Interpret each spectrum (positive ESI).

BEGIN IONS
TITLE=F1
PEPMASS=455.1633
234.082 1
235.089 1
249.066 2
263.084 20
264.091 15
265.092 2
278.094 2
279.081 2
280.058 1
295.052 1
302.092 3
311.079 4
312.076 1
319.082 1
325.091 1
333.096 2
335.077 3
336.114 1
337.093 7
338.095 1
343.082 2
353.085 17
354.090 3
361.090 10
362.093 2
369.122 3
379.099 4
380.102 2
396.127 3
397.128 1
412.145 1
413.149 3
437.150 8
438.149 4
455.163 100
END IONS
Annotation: Reads as metal adduct ion. Confidence 0.51. Observed at 2.4 min.

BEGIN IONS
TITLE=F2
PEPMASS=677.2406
237.092 7 C16H13O2+
240.079 5
264.081 11
265.082 4
278.095 11
279.103 13 C18H15O3+
280.108 4
293.121 100 C12H21O8+
294.122 16
296.106 37
297.112 19 C18H17O4+
298.118 4
303.105 8 C13H19O8+
306.091 8
319.100 10
320.104 5
321.116 25
322.120 4
337.112 5 C13H21O10+
339.127 62 C13H23O10+
340.128 15
END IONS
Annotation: Tentative composition C40H37O10+. Confidence 0.70. Observed at 2.5 min.

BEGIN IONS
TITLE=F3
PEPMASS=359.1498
163.035 19
179.034 61 C9H7O4+ (C11H16O2 lost)
211.148 18 C16H19+ (C4H4O6 lost)
238.067 11
240.074 15
246.093 13
249.099 9
253.085 58 C16H13O3+ (C4H10O3 lost)
254.084 12
259.111 9 C19H15O+ (CH8O5 lost)
261.098 21
262.102 14
263.088 27
264.086 14
266.086 11
267.100 7 C17H15O3+ (C3H8O3 lost)
268.078 18
277.124 30 C19H17O2+ (CH6O4 lost)
278.098 100
279.104 60 C18H15O3+ (C2H8O3 lost)
280.114 10
281.103 59 C14H17O6+ (C6H6 lost)
282.105 14
287.111 13
289.090 7
290.099 17
291.096 8
295.122 13
303.105 13
305.118 71 C20H17O3+ (3 H2O lost)
306.120 11
308.101 8
321.111 17
323.128 44 C20H19O4+ (2 H2O lost)
324.137 11
339.125 33
END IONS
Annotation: C20H23O6+; most likely C20H22O6 as [M+H]+. No structure assigned. Confidence 0.87. Observed at 1.8 min.
Chance of each structure for C20H22O6 [M+H]+: COc1cccc2c1C(O)C1(O)C=CC3=C(C(=O)CC(C)(O)C3)C1C2O: 0.11 | COc1cccc2c1C(O)C1(O)C=CC3=C(C(=O)CC(C)C3O)C1C2O: 0.10 | other: 0.79

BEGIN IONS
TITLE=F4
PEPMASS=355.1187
135.044 21 C8H7O2+
147.044 24 C9H7O2+
163.040 100 C9H7O3+ (C11H12O3 lost)
177.058 18
187.074 22 C12H11O2+ (C8H8O4 lost)
189.055 26 C11H9O3+ (C9H10O3 lost)
201.055 63 C12H9O3+ (C8H10O3 lost)
219.067 59 C12H11O4+ (C8H8O2 lost)
225.092 21 C15H13O2+ (C5H6O4 lost)
248.085 33
249.082 22
252.080 22
253.085 65 C16H13O3+ (C4H6O3 lost)
263.099 27
265.060 38
266.083 26
267.096 64
276.079 50
277.086 80 C18H13O3+ (C2H6O3 lost)
278.087 26
279.067 33 C17H11O4+ (C3H8O2 lost)
280.072 39
282.057 53
291.103 82 C19H15O3+ (CH2O2 + H2O lost)
292.102 29
293.085 79
294.084 55
295.094 90 C18H15O4+ (C2H4O2 lost)
296.096 19
309.106 29
310.111 43
319.097 67 C20H15O4+ (2 H2O lost)
335.098 24
337.108 37 C20H17O5+ (H2O lost)
352.118 52
353.120 19
END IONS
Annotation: C20H19O6+; most likely C20H18O6 as [M+H]+. No structure assigned. Confidence 0.79. Observed at 2.2 min.

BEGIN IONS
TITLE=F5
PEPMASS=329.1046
91.056 6 C7H7+
93.066 5
105.064 6
106.068 5
107.047 6
109.062 8
121.063 7
135.046 16 C8H7O2+ (C10H10O4 lost)
145.083 4
163.040 4 C9H7O3+ (C9H10O3 lost)
164.106 7
165.054 100 C9H9O3+ (C9H8O3 lost)
166.057 19
167.062 5
195.081 5 C14H11O+ (C4H6O5 lost)
249.105 6
250.050 4
252.098 4
262.037 4
265.088 4 C17H13O3+ (CH2O2 + H2O lost)
268.088 6
269.102 4
271.158 5
275.129 5
284.116 7
297.065 5
313.102 5
315.115 25
318.118 4
END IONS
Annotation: Tentative composition C18H17O6+. Confidence 0.83. Observed at 2.3 min.

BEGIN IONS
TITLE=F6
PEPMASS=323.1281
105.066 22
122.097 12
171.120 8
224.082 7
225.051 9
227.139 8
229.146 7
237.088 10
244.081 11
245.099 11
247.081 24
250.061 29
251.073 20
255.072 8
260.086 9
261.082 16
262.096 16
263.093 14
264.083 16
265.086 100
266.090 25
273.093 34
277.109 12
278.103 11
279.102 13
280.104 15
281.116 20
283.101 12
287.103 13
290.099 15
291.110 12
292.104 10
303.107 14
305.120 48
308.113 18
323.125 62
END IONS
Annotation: Composition C20H19O4+; not identified further. This scan alone may not settle the call. Observed at 2.0 min.

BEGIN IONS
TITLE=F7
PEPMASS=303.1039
103.050 6
121.068 6
128.056 12
135.054 6
136.079 9
149.062 16
189.077 6
202.081 10
215.088 9
217.083 6
228.094 8
229.103 23 C18H13+ (C2H2O3 lost)
230.096 7
231.082 20 C17H11O+ (C3H4O2 lost)
232.085 12
239.082 6
243.079 6 C18H11O+ (C2H4O2 lost)
244.084 11
245.094 14 C18H13O+ (C2H2O2 lost)
256.074 6
257.097 20 C19H13O+ (CH2O2 lost)
258.111 7
259.081 19
260.085 28
261.082 6
271.070 6
273.082 30
274.092 10
275.095 14
285.091 28 C20H13O2+ (H2O lost)
286.100 13
287.083 18
288.081 57
289.086 23
301.102 7
303.103 100 C20H15O3+ precursor
END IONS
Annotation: Tentative composition C20H15O3+. Confidence 0.70. Observed at 2.6 min.

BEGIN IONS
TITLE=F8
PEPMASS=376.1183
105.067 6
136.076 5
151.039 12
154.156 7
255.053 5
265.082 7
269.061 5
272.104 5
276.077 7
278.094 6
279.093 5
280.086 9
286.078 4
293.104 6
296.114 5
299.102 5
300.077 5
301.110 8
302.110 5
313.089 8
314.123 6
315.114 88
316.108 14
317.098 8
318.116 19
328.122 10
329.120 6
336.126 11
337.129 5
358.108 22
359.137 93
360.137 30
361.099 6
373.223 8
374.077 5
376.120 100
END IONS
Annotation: Tentative composition C20H19NNaO5+. Another ion of the same compound would help confirm this. Some main peaks are unassigned, so the spectrum may be mixed. Observed at 2.3 min.

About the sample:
Species: Streptomyces sp. QL37
Acquired on: microTOF LC
Preparation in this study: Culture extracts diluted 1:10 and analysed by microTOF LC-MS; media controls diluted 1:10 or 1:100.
Study design: Extracts of Streptomyces sp. QL37 wild type, lug gene mutants and strains with lug genes expressed from an ermE promoter were grown on MM and R5 media and analysed alongside media controls and a lugdunomycin standard. The design tests the role of lug genes in lugdunomycin production.
Run details: genotype: overexpression of lugOIV under ermE promoter; medium: R5 medium
Study: Streptomyces species QL37 standards
Keywords: standards, pure compounds
